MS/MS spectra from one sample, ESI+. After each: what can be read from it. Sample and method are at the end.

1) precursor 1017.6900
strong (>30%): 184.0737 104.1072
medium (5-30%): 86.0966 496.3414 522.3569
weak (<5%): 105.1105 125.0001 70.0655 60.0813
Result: Fragments with one fitting formula: 104.1072 C5H14NO+, 86.0966 C5H12N+. No formula scored well. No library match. Retention time: 378 s.

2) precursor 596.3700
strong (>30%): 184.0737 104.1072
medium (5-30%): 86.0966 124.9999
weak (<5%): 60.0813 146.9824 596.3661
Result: A weak lead: LPC 24:6, C32H54NO7P, [M+H]+. Retention time: 385 s.
Assigned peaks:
  596.3661: precursor
  184.0737: C5H15NO4P+
  124.9999: C2H6O4P+
  104.1072: C5H14NO+
  86.0966: C5H12N+

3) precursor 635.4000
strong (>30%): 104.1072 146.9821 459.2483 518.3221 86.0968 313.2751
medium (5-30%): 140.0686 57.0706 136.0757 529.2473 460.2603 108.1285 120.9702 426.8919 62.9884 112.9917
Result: Fragments with one fitting formula: 136.0757 C8H10NO+, 104.1072 C5H14NO+, 86.0968 C5H12N+, 57.0706 C4H9+. No formula scored well. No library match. Retention time: 370 s.

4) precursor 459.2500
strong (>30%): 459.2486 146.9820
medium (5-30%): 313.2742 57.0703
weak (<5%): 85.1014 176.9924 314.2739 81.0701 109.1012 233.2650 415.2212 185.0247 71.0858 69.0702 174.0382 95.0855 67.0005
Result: Best ion formula, uncertain: C21H41NaO7P+. Class: Glycerophospholipids. Retention time: 372 s.
Chance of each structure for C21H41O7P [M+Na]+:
  12% CCCCCCCCCCCCCCCC(=O)OCC(O)COP1(=O)OCCO1 (in silico)
  88% none of these
Assigned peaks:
  459.2486: precursor
  313.2742: C19H37O3+
  176.9924: C3H7NaO5P+
  146.9820: C2H5NaO4P+
  109.1012: C8H13+
  85.1014: C6H13+
  81.0701: C6H9+
  57.0703: C4H9+

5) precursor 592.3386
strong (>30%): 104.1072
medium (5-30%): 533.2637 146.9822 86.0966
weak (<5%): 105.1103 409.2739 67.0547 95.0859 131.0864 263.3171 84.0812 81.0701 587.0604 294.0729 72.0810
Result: A weak lead: LPC 22:5, C30H52NO7P, [M+Na]+. Retention time: 370 s.
Assigned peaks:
  533.2637: C27H43NaO7P+ loss of C3H9N
  146.9822: C2H5NaO4P+
  104.1072: C5H14NO+
  86.0966: C5H12N+

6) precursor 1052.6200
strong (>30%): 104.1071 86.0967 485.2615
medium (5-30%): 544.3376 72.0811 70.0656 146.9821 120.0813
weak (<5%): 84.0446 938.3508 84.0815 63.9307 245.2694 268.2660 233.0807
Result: Fragments with one fitting formula: 120.0813 C8H10N+, 104.1071 C5H14NO+, 86.0967 C5H12N+, 72.0811 C4H10N+, 70.0656 C4H8N+. No formula scored well. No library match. Retention time: 388 s.

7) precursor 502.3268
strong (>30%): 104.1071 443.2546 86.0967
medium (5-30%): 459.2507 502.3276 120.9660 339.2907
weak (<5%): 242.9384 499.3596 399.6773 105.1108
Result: Likely formula C24H50NO6P ([M+Na]+, ion C24H50NNaO6P+). Class: Glycerophospholipids. Retention time: 388 s.
Assigned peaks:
  502.3276: precursor
  443.2546: C21H41NaO6P+ loss of C3H9N
  339.2907: C21H39O3+
  104.1071: C5H14NO+
  86.0967: C5H12N+

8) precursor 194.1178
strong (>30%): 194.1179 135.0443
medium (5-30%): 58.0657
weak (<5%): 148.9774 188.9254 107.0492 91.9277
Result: Tentatively (4-carboxyphenyl)methyl-trimethylazanium, C[N+](C)(C)Cc1ccc(C(=O)O)cc1 (C11H16NO2, [M]+). Retention time: 387 s.
Chance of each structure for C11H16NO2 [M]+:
  57% (4-carboxyphenyl)methyl-trimethylazanium, C[N+](C)(C)Cc1ccc(C(=O)O)cc1
  6% (3-carboxyphenyl)methyl-trimethylazanium, C[N+](C)(C)Cc1cccc(C(=O)O)c1
  37% none of these
Assigned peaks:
  194.1179: precursor
  135.0443: C8H7O2+ loss of C3H9N
  58.0657: C3H8N+

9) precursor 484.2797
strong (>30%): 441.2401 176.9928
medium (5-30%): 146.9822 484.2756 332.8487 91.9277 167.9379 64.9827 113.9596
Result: A weak lead: LPE O-18:3, C23H44NO6P, [M+Na]+. Retention time: 369 s.
Assigned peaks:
  484.2756: precursor
  441.2401: C21H39NaO6P+ loss of C2H5N
  176.9928: C3H7NaO5P+
  146.9822: C2H5NaO4P+

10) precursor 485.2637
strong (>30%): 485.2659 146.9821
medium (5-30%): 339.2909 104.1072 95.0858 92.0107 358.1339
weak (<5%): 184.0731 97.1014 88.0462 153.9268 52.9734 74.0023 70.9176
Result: Best ion formula, uncertain: C23H43NaO7P+. Another ion of the same compound would help confirm this. Retention time: 385 s.
Assigned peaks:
  485.2659: precursor
  339.2909: C21H39O3+
  146.9821: C2H5NaO4P+
  97.1014: C7H13+
  95.0858: C7H11+

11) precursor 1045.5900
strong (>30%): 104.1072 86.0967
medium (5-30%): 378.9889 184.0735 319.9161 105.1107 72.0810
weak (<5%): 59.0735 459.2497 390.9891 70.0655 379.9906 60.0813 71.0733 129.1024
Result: Fragments with one fitting formula: 104.1072 C5H14NO+, 86.0967 C5H12N+, 72.0810 C4H10N+. No formula scored well. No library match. Retention time: 374 s.

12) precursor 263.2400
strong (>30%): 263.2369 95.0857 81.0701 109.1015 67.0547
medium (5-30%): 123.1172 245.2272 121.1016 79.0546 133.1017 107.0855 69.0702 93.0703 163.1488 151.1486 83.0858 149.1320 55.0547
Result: Best ion formula, uncertain: C18H31O+. Retention time: 381 s.
Assigned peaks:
  263.2369: precursor
  245.2272: C18H29+ loss of H2O
  163.1488: C12H19+
  151.1486: C11H19+
  149.1320: C11H17+
  133.1017: C10H13+
  123.1172: C9H15+
  121.1016: C9H13+
  109.1015: C8H13+
  107.0855: C8H11+
  95.0857: C7H11+
  93.0703: C7H9+
  83.0858: C6H11+
  81.0701: C6H9+
  79.0546: C6H7+
  69.0702: C5H9+
  67.0547: C5H7+
  55.0547: C4H7+

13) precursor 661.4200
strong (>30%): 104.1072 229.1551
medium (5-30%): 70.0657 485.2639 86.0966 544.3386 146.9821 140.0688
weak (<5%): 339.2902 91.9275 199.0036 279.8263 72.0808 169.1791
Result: Fragments with one fitting formula: 104.1072 C5H14NO+, 86.0966 C5H12N+, 70.0657 C4H8N+. No formula scored well. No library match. Retention time: 386 s.

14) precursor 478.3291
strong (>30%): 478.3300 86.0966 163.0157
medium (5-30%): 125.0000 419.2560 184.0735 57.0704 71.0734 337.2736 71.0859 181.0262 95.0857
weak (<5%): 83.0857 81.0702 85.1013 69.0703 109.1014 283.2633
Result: Probably LPC 16:0, C24H50NO7P, as [M+H-H2O]+. Retention time: 373 s.
Assigned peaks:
  478.3300: precursor
  419.2560: C21H40O6P+ loss of C3H9N
  337.2736: C21H37O3+
  184.0735: C5H15NO4P+
  181.0262: C5H10O5P+
  163.0157: C5H8O4P+
  125.0000: C2H6O4P+
  95.0857: C7H11+
  86.0966: C5H12N+
  83.0857: C6H11+
  71.0859: C5H11+
  57.0704: C4H9+

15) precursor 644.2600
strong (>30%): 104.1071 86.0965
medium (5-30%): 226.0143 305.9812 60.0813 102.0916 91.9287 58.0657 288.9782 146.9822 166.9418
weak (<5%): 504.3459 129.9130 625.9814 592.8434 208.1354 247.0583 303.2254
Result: Fragments with one fitting formula: 104.1071 C5H14NO+, 102.0916 C5H12NO+, 86.0965 C5H12N+, 60.0813 C3H10N+, 58.0657 C3H8N+. Ranked ion formulas (unconfirmed): C31H44NNaO10P+, score 0.27. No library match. Retention time: 383 s.

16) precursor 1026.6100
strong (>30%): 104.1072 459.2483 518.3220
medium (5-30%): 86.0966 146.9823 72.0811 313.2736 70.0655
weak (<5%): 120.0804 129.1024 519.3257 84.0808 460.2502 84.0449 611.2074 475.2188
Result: Fragments with one fitting formula: 104.1072 C5H14NO+, 86.0966 C5H12N+, 72.0811 C4H10N+, 70.0655 C4H8N+. No formula scored well. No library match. Retention time: 380 s.

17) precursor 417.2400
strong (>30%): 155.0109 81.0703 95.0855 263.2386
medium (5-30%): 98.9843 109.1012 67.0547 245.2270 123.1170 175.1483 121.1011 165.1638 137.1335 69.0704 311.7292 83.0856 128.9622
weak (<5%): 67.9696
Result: Best ion formula, uncertain: C21H38O6P+. Retention time: 387 s.
Chance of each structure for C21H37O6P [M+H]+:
  43% CPA(18:2(9Z,12Z)/0:0), CCCCCC=CCC=CCCCCCCCC(=O)OCC1COP(=O)(O)O1
  57% none of these
Assigned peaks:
  245.2270: C18H29+
  175.1483: C13H19+
  165.1638: C12H21+
  155.0109: C3H8O5P+
  137.1335: C10H17+
  123.1170: C9H15+
  121.1011: C9H13+
  109.1012: C8H13+
  98.9843: H4O4P+
  95.0855: C7H11+
  83.0856: C6H11+
  81.0703: C6H9+
  69.0704: C5H9+
  67.0547: C5H7+

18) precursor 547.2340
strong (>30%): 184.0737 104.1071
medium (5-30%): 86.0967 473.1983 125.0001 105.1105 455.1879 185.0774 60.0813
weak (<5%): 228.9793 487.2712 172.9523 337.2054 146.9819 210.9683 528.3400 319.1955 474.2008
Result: Fragments with one fitting formula: 104.1071 C5H14NO+, 86.0967 C5H12N+, 60.0813 C3H10N+. No formula scored well. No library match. Retention time: 381 s.

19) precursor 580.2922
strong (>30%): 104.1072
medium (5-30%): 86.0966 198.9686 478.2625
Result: Fragments with one fitting formula: 104.1072 C5H14NO+, 86.0966 C5H12N+. No formula scored well. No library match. Retention time: 376 s.

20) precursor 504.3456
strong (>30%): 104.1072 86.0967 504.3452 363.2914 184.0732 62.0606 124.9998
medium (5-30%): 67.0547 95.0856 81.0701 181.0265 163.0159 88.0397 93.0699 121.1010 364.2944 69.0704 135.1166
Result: Likely formula C26H50NO6P ([M+H]+, ion C26H51NO6P+). Class: Glycerophospholipids. Retention time: 377 s.
Assigned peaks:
  504.3452: precursor
  363.2914: C23H39O3+
  184.0732: C5H15NO4P+
  181.0265: C5H10O5P+
  163.0159: C5H8O4P+
  135.1166: C10H15+
  124.9998: C2H6O4P+
  121.1010: C9H13+
  104.1072: C5H14NO+
  95.0856: C7H11+
  93.0699: C7H9+
  88.0397: C3H6NO2+
  86.0967: C5H12N+
  81.0701: C6H9+
  69.0704: C5H9+
  67.0547: C5H7+
  62.0606: C2H8NO+

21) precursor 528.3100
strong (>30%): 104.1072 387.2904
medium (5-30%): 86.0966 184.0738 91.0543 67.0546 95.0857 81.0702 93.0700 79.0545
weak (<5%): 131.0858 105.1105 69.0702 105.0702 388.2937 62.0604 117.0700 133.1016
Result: Best ion formula, uncertain: C27H47NO7P+. Retention time: 372 s.
Assigned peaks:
  387.2904: C25H39O3+
  184.0738: C5H15NO4P+
  131.0858: C10H11+
  105.0702: C8H9+
  104.1072: C5H14NO+
  95.0857: C7H11+
  93.0700: C7H9+
  91.0543: C7H7+
  86.0966: C5H12N+
  81.0702: C6H9+
  79.0545: C6H7+
  69.0702: C5H9+
  67.0546: C5H7+

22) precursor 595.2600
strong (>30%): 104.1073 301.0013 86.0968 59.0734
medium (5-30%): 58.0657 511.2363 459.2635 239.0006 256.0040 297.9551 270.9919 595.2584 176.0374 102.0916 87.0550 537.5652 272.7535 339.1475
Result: Fragments with one fitting formula: 104.1073 C5H14NO+, 102.0916 C5H12NO+, 87.0550 C3H7N2O+, 86.0968 C5H12N+, 58.0657 C3H8N+. No formula scored well. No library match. Retention time: 375 s.

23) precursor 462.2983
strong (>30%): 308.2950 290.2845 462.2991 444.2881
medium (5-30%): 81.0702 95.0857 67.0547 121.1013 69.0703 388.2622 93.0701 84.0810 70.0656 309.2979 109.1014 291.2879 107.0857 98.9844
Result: Probably LPE O-18:3, C23H44NO6P, as [M+H]+. Retention time: 368 s.
Assigned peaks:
  462.2991: precursor
  444.2881: C23H43NO5P+ loss of H2O
  388.2622: C20H39NO4P+ loss of C3H6O2
  308.2950: C20H38NO+
  290.2845: C20H36N+
  121.1013: C9H13+
  109.1014: C8H13+
  107.0857: C8H11+
  98.9844: H4O4P+
  95.0857: C7H11+
  93.0701: C7H9+
  84.0810: C5H10N+
  81.0702: C6H9+
  70.0656: C4H8N+
  69.0703: C5H9+
  67.0547: C5H7+

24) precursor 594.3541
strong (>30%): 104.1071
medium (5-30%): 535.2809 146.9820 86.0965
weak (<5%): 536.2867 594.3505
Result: A weak lead: LPC 22:4, C30H54NO7P, [M+Na]+. Retention time: 390 s.
Assigned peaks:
  594.3505: precursor
  535.2809: C27H45NaO7P+ loss of C3H9N
  146.9820: C2H5NaO4P+
  104.1071: C5H14NO+
  86.0965: C5H12N+

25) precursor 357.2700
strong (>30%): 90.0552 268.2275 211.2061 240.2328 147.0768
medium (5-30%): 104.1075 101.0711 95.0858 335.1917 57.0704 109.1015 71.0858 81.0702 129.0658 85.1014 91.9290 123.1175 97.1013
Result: Fragments with one fitting formula: 147.0768 C5H11N2O3+, 129.0658 C5H9N2O2+, 123.1175 C9H15+, 109.1015 C8H13+, 104.1075 C5H14NO+, 101.0711 C4H9N2O+, 97.1013 C7H13+, 95.0858 C7H11+, 90.0552 C3H8NO2+, 85.1014 C6H13+, 81.0702 C6H9+, 71.0858 C5H11+, 57.0704 C4H9+. No formula scored well. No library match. Retention time: 379 s.

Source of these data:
Source: Mus musculus
Instrument: Q Exactive
Run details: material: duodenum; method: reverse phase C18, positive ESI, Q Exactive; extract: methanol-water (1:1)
Study: ABX 3D Mouse Plates 1-16
